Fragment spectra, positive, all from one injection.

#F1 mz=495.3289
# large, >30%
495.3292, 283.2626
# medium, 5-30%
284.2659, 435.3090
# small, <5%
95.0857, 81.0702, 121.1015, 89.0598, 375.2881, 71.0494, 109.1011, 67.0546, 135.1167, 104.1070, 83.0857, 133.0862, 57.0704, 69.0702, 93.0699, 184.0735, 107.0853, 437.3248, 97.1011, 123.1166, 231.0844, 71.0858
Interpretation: Tentative composition C26H48NaO7+. Retention 481 s.
Peak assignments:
57.0704 C4H9+
67.0546 C5H7+
69.0702 C5H9+
71.0494 C4H7O+
81.0702 C6H9+
83.0857 C6H11+
93.0699 C7H9+
95.0857 C7H11+
109.1011 C8H13+
121.1015 C9H13+
135.1167 C10H15+
283.2626 C18H35O2+
435.3090 C24H44NaO5+ loss of C2H4O2
495.3292 C26H48NaO7+ precursor

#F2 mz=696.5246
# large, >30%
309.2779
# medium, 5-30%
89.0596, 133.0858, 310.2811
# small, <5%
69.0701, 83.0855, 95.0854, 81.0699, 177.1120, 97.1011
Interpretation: [M+NH4]+ of C36H70O11; a weak lead is CCCCCCCCC=CCCCCCCCC(=O)OCCOCCOCCOCCOCCOCCOCCOCCOCCO or something close to it. Class: Fatty Acyls. Retention 479 s.
Peak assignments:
89.0596 C4H9O2+
309.2779 C20H37O2+
Candidates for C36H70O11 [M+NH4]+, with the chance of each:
0.65 CCCCCCCCC=CCCCCCCCC(=O)OCCOCCOCCOCCOCCOCCOCCOCCOCCO
0.35 other

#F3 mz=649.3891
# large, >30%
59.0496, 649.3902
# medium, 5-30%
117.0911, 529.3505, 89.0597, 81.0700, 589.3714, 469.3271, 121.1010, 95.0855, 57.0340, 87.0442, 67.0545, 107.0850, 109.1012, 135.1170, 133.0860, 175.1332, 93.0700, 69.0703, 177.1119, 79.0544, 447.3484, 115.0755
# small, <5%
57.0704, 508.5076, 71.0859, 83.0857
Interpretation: Precursor loses C6H12O6 to 469.3271. By mass alone: 135.1170 C10H15+, 121.1010 C9H13+, 117.0911 C6H13O2+, 115.0755 C6H11O2+, 109.1012 C8H13+, 107.0850 C8H11+, 95.0855 C7H11+, 93.0700 C7H9+, 89.0597 C4H9O2+, 87.0442 C4H7O2+, 81.0700 C6H9+, 79.0544 C6H7+, 69.0703 C5H9+, 67.0545 C5H7+, 59.0496 C3H7O+, 57.0340 C3H5O+. Possible markers: 89.0597 (polyethylene glycol unit). Ranked ion formulas (unconfirmed): C31H57N2O12+ (100% of fragment height). Retention 481 s.

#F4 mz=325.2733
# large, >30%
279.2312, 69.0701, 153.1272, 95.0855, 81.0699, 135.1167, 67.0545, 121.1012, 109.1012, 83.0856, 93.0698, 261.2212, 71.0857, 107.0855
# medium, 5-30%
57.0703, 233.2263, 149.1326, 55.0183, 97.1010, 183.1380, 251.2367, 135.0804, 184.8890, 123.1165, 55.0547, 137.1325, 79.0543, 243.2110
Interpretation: C20H37O3+; most likely C20H36O3 as [M+H]+. No structure assigned. Class: Fatty Acyls. Retention 475 s.
Peak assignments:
55.0183 C3H3O+
55.0547 C4H7+
57.0703 C4H9+
67.0545 C5H7+
69.0701 C5H9+
71.0857 C5H11+
79.0543 C6H7+
81.0699 C6H9+
83.0856 C6H11+
93.0698 C7H9+
95.0855 C7H11+
97.1010 C7H13+
107.0855 C8H11+
109.1012 C8H13+
121.1012 C9H13+
123.1165 C9H15+
135.0804 C9H11O+
135.1167 C10H15+
137.1325 C10H17+
149.1326 C11H17+
153.1272 C10H17O+
183.1380 C11H19O2+
233.2263 C17H29+ loss of C3H8O3
243.2110 C18H27+ loss of C2H10O3
251.2367 C17H31O+ loss of C3H6O2
261.2212 C18H29O+ loss of C2H8O2
279.2312 C18H31O2+ loss of C2H6O

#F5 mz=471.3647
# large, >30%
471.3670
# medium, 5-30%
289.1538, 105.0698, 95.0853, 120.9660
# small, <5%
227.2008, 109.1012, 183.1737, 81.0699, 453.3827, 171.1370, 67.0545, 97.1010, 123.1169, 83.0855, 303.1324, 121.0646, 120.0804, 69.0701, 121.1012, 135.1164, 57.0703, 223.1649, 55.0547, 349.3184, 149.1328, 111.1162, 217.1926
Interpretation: By mass alone: 149.1328 C11H17+, 135.1164 C10H15+, 123.1169 C9H15+, 121.1012 C9H13+, 121.0646 C8H9O+, 120.0804 C8H10N+, 111.1162 C8H15+, 109.1012 C8H13+, 105.0698 C8H9+, 97.1010 C7H13+, 95.0853 C7H11+, 83.0855 C6H11+, 81.0699 C6H9+, 69.0701 C5H9+, 67.0545 C5H7+, 57.0703 C4H9+, 55.0547 C4H7+. Retention 482 s.

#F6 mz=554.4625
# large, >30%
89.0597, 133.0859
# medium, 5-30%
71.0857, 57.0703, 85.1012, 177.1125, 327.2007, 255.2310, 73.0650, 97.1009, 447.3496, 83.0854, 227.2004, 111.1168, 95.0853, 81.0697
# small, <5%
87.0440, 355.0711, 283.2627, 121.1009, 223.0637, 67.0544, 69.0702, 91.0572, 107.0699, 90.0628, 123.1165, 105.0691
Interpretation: [M+NH4]+ of C29H60O8; a weak lead is CCCCCCCCCCCCCCCOCCOCCOCCOCCOCCOCCOCCO or something close to it. Class: Organooxygen compounds. Retention 478 s.
Peak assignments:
57.0703 C4H9+
71.0857 C5H11+
73.0650 C4H9O+
81.0697 C6H9+
83.0854 C6H11+
85.1012 C6H13+
95.0853 C7H11+
97.1009 C7H13+
111.1168 C8H15+
227.2004 C14H27O2+
255.2310 C16H31O2+
327.2007 C14H31O8+
Candidates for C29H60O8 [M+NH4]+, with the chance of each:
0.62 CCCCCCCCCCCCCCCOCCOCCOCCOCCOCCOCCOCCO
0.38 other

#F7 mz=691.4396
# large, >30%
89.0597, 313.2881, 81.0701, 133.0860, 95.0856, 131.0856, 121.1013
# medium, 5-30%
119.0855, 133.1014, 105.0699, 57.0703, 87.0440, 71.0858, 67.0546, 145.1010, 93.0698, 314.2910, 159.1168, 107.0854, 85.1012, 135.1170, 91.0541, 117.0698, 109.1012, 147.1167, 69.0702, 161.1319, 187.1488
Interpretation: Ranked ion formulas (unconfirmed): C39H63O10+ (96% of fragment height). Top candidate: [M+H]+ of C39H62O10. Assuming C39H63O10+: peaks explained: 313.2881 C23H37+, 187.1488 C14H19+, 161.1319 C12H17+, 159.1168 C12H15+, 147.1167 C11H15+, 145.1010 C11H13+, 135.1170 C10H15+, 131.0856 C10H11+, 121.1013 C9H13+, 119.0855 C9H11+, 117.0698 C9H9+, 109.1012 C8H13+, 107.0854 C8H11+, 105.0699 C8H9+, 95.0856 C7H11+, 93.0698 C7H9+, 91.0541 C7H7+, 87.0440 C4H7O2+, 85.1012 C6H13+, 81.0701 C6H9+, 71.0858 C5H11+, 69.0702 C5H9+, 67.0546 C5H7+, 57.0703 C4H9+. Retention 474 s.

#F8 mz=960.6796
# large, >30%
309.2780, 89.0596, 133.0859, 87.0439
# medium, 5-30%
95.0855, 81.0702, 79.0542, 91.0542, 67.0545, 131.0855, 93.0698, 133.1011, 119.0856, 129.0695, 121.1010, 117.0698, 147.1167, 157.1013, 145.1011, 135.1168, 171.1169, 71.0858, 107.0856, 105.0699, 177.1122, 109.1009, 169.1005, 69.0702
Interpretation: By mass alone: 171.1169 C13H15+, 169.1005 C13H13+, 157.1013 C12H13+, 147.1167 C11H15+, 145.1011 C11H13+, 135.1168 C10H15+, 131.0855 C10H11+, 129.0695 C10H9+, 121.1010 C9H13+, 119.0856 C9H11+, 117.0698 C9H9+, 109.1009 C8H13+, 107.0856 C8H11+, 105.0699 C8H9+, 95.0855 C7H11+, 93.0698 C7H9+, 91.0542 C7H7+, 89.0596 C4H9O2+, 87.0439 C4H7O2+, 81.0702 C6H9+, 79.0542 C6H7+, 71.0858 C5H11+, 69.0702 C5H9+, 67.0545 C5H7+. Possible markers: 91.0542 (benzyl or tropylium), 89.0596 (polyethylene glycol unit). Retention 472 s.

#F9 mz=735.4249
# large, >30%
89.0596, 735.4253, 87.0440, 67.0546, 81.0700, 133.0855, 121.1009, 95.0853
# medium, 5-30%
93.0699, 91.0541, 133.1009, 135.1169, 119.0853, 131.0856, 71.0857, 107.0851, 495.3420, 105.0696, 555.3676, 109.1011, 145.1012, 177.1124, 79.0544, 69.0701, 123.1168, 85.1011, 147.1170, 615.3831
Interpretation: By mass alone: 147.1170 C11H15+, 145.1012 C11H13+, 135.1169 C10H15+, 131.0856 C10H11+, 123.1168 C9H15+, 121.1009 C9H13+, 119.0853 C9H11+, 109.1011 C8H13+, 107.0851 C8H11+, 105.0696 C8H9+, 95.0853 C7H11+, 93.0699 C7H9+, 91.0541 C7H7+, 89.0596 C4H9O2+, 87.0440 C4H7O2+, 85.1011 C6H13+, 81.0700 C6H9+, 79.0544 C6H7+, 71.0857 C5H11+, 69.0701 C5H9+, 67.0546 C5H7+. Possible markers: 91.0541 (benzyl or tropylium), 89.0596 (polyethylene glycol unit). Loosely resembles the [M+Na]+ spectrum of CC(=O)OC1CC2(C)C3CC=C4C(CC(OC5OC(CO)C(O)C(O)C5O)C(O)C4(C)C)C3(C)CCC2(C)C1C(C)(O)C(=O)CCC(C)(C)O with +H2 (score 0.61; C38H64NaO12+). Retention 479 s.

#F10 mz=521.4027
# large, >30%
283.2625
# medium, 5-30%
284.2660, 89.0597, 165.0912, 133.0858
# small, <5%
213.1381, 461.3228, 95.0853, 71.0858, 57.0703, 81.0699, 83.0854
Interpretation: [M+H]+ of C28H56O8; a weak lead is CCCCCCCCCCCCCCCC(=O)OCCOCCOCCOCCOCCOCCO or something close to it. Class: Fatty Acyls. Retention 478 s.
Peak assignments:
165.0912 C10H13O2+
283.2625 C18H35O2+
Candidates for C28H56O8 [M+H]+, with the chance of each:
0.53 CCCCCCCCCCCCCCCC(=O)OCCOCCOCCOCCOCCOCCO
0.47 other

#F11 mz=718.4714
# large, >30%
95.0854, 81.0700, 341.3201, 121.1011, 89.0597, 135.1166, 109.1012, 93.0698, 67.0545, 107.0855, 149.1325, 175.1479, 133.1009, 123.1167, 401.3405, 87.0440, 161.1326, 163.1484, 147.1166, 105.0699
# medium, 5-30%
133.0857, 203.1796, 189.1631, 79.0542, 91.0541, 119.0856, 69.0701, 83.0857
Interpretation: By mass alone: 163.1484 C12H19+, 161.1326 C12H17+, 149.1325 C11H17+, 147.1166 C11H15+, 135.1166 C10H15+, 123.1167 C9H15+, 121.1011 C9H13+, 119.0856 C9H11+, 109.1012 C8H13+, 107.0855 C8H11+, 105.0699 C8H9+, 95.0854 C7H11+, 93.0698 C7H9+, 91.0541 C7H7+, 89.0597 C4H9O2+, 87.0440 C4H7O2+, 83.0857 C6H11+, 81.0700 C6H9+, 79.0542 C6H7+, 69.0701 C5H9+, 67.0545 C5H7+. Possible markers: 91.0541 (benzyl or tropylium), 89.0597 (polyethylene glycol unit). Ranked ion formulas (unconfirmed): C37H68NO12+ (100% of fragment height). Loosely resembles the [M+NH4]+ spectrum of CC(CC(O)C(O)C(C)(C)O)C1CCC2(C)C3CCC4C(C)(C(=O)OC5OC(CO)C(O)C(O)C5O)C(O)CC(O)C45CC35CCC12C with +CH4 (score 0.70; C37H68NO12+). Retention 475 s.

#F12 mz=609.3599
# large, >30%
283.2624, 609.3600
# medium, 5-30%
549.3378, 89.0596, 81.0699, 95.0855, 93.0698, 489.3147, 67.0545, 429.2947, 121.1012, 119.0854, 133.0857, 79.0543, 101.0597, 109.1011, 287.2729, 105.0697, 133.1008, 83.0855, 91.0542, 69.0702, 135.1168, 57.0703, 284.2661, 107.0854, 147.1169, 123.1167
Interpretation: Precursor loses C2H4O2 to 549.3378. By mass alone: 147.1169 C11H15+, 135.1168 C10H15+, 123.1167 C9H15+, 121.1012 C9H13+, 119.0854 C9H11+, 109.1011 C8H13+, 107.0854 C8H11+, 105.0697 C8H9+, 101.0597 C5H9O2+, 95.0855 C7H11+, 93.0698 C7H9+, 91.0542 C7H7+, 89.0596 C4H9O2+, 83.0855 C6H11+, 81.0699 C6H9+, 79.0543 C6H7+, 69.0702 C5H9+, 67.0545 C5H7+, 57.0703 C4H9+. Possible markers: 89.0596 (polyethylene glycol unit). Retention 471 s.

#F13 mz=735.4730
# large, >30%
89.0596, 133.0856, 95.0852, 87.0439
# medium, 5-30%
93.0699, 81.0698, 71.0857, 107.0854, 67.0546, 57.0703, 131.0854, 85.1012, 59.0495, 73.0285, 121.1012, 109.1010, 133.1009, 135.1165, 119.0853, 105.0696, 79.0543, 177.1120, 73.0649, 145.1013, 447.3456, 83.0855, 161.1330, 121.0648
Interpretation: By mass alone: 161.1330 C12H17+, 145.1013 C11H13+, 135.1165 C10H15+, 131.0854 C10H11+, 121.1012 C9H13+, 121.0648 C8H9O+, 119.0853 C9H11+, 109.1010 C8H13+, 107.0854 C8H11+, 105.0696 C8H9+, 95.0852 C7H11+, 93.0699 C7H9+, 89.0596 C4H9O2+, 87.0439 C4H7O2+, 85.1012 C6H13+, 83.0855 C6H11+, 81.0698 C6H9+, 79.0543 C6H7+, 73.0649 C4H9O+, 73.0285 C3H5O2+, 71.0857 C5H11+, 67.0546 C5H7+, 59.0495 C3H7O+, 57.0703 C4H9+. Possible markers: 89.0596 (polyethylene glycol unit). Ranked ion formulas (unconfirmed): C34H71O16+ (100% of fragment height). Retention 472 s.

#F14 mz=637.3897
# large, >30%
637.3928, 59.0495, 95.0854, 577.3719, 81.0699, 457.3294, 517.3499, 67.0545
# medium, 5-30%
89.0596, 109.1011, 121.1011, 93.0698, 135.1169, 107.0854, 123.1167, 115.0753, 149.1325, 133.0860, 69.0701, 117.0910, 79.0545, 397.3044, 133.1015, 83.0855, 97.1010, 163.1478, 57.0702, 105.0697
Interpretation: By mass alone: 163.1478 C12H19+, 149.1325 C11H17+, 135.1169 C10H15+, 123.1167 C9H15+, 121.1011 C9H13+, 117.0910 C6H13O2+, 115.0753 C6H11O2+, 109.1011 C8H13+, 107.0854 C8H11+, 105.0697 C8H9+, 97.1010 C7H13+, 95.0854 C7H11+, 93.0698 C7H9+, 89.0596 C4H9O2+, 83.0855 C6H11+, 81.0699 C6H9+, 79.0545 C6H7+, 69.0701 C5H9+, 67.0545 C5H7+, 59.0495 C3H7O+, 57.0702 C4H9+. Possible markers: 89.0596 (polyethylene glycol unit). Retention 478 s.

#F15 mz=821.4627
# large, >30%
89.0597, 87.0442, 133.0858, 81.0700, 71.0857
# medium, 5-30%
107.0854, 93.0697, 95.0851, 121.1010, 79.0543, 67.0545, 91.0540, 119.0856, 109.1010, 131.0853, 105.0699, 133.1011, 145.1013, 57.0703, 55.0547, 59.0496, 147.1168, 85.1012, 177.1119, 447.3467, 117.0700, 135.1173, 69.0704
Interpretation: Tentative composition C42H70NaO14+. Another ion of the same compound would help confirm this. Retention 474 s.
Peak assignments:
55.0547 C4H7+
57.0703 C4H9+
59.0496 C3H7O+
67.0545 C5H7+
69.0704 C5H9+
71.0857 C5H11+
79.0543 C6H7+
81.0700 C6H9+
85.1012 C6H13+
87.0442 C4H7O2+
89.0597 C4H9O2+
91.0540 C7H7+
93.0697 C7H9+
95.0851 C7H11+
105.0699 C8H9+
107.0854 C8H11+
109.1010 C8H13+
117.0700 C9H9+
119.0856 C9H11+
121.1010 C9H13+
131.0853 C10H11+
135.1173 C10H15+
145.1013 C11H13+
147.1168 C11H15+
177.1119 C8H17O4+
447.3467 C28H47O4+

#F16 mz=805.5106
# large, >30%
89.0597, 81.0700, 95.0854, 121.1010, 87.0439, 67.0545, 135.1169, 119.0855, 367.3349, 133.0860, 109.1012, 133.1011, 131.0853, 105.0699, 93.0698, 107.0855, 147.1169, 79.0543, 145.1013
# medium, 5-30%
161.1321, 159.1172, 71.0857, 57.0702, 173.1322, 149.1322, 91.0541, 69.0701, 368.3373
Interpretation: Tentative composition C40H78KO13+. Another ion of the same compound would help confirm this. Retention 477 s.
Peak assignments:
57.0702 C4H9+
67.0545 C5H7+
69.0701 C5H9+
71.0857 C5H11+
79.0543 C6H7+
81.0700 C6H9+
87.0439 C4H7O2+
89.0597 C4H9O2+
91.0541 C7H7+
93.0698 C7H9+
95.0854 C7H11+
105.0699 C8H9+
107.0855 C8H11+
109.1012 C8H13+
119.0855 C9H11+
121.1010 C9H13+
131.0853 C10H11+
135.1169 C10H15+
145.1013 C11H13+
147.1169 C11H15+
149.1322 C11H17+
159.1172 C12H15+
161.1321 C12H17+
173.1322 C13H17+
367.3349 C27H43+

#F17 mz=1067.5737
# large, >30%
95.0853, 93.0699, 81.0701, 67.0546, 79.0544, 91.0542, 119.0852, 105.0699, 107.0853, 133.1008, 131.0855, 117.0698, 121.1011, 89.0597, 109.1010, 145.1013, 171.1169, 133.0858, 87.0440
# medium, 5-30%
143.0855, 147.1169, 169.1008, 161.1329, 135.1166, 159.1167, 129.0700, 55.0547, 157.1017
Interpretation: By mass alone: 171.1169 C13H15+, 169.1008 C13H13+, 161.1329 C12H17+, 159.1167 C12H15+, 157.1017 C12H13+, 147.1169 C11H15+, 145.1013 C11H13+, 143.0855 C11H11+, 135.1166 C10H15+, 131.0855 C10H11+, 129.0700 C10H9+, 121.1011 C9H13+, 119.0852 C9H11+, 117.0698 C9H9+, 109.1010 C8H13+, 107.0853 C8H11+, 105.0699 C8H9+, 95.0853 C7H11+, 93.0699 C7H9+, 91.0542 C7H7+, 89.0597 C4H9O2+, 87.0440 C4H7O2+, 81.0701 C6H9+, 79.0544 C6H7+, 67.0546 C5H7+, 55.0547 C4H7+. Possible markers: 91.0542 (benzyl or tropylium), 89.0597 (polyethylene glycol unit). Retention 473 s.

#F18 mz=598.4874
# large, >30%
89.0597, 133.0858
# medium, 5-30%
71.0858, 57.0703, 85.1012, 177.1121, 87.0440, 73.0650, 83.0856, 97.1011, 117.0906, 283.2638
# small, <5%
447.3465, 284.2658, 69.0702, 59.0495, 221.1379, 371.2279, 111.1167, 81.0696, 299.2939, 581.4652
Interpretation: [M+NH4]+ of C31H64O9; a weak lead is CCCCCCCCCCCCCCCOCCOCCOCCOCCOCCOCCOCCOCCO or something close to it. Class: Organooxygen compounds. Retention 476 s.
Peak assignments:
57.0703 C4H9+
71.0858 C5H11+
73.0650 C4H9O+
83.0856 C6H11+
85.1012 C6H13+
87.0440 C4H7O2+
97.1011 C7H13+
117.0906 C6H13O2+
283.2638 C18H35O2+
Candidates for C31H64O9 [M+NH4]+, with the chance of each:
0.64 CCCCCCCCCCCCCCCOCCOCCOCCOCCOCCOCCOCCOCCO
0.36 other

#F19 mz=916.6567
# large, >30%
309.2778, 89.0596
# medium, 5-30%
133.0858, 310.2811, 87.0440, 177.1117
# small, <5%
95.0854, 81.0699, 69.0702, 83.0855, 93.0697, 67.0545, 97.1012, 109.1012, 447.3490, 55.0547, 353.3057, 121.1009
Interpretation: Likely CCCCCCCCC=CCCCCCCCC(=O)OCCOCCOCCOCCOCCOCCOCCOCCOCCOCCOCCOCCOCCOCCO or a close isomer (C46H90O16, [M+NH4]+). Retention 473 s.
Peak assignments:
69.0702 C5H9+
81.0699 C6H9+
87.0440 C4H7O2+
89.0596 C4H9O2+
95.0854 C7H11+
177.1117 C8H17O4+
309.2778 C20H37O2+
Candidates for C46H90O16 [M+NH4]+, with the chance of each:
0.73 CCCCCCCCC=CCCCCCCCC(=O)OCCOCCOCCOCCOCCOCCOCCOCCOCCOCCOCCOCCOCCOCCO
0.27 other

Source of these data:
Organism: Homo sapiens
MS platform: Q Exactive
Study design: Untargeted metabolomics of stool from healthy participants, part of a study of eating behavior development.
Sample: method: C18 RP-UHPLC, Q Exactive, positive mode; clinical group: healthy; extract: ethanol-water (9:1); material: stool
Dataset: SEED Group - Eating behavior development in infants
